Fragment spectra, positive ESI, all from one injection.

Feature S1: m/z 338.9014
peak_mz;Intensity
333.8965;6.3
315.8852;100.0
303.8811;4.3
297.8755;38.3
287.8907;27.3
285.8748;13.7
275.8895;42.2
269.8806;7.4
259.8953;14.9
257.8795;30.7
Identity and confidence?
Likely inorganic or metal-containing ion. Elutes at 35 s.

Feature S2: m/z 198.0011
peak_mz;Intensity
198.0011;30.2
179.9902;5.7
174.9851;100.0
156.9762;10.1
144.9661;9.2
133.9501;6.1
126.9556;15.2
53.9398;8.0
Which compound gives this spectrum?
Likely inorganic or metal-containing ion. Elutes at 43 s.

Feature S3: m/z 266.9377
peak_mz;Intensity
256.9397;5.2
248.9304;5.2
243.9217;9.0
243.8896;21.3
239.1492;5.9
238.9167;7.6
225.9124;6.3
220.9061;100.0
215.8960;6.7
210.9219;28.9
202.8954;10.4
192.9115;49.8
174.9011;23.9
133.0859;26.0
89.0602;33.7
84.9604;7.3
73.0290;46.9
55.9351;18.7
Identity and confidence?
Likely inorganic or metal-containing ion. Elutes at 57 s.

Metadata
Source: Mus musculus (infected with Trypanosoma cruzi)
MS platform: Q Exactive
Method: polar C18, positive mode, Q Exactive
Extract: methanol (100%)
Material: blood plasma
Latitude and longitude as deposited: 35.19 N, 97.44 W
Project: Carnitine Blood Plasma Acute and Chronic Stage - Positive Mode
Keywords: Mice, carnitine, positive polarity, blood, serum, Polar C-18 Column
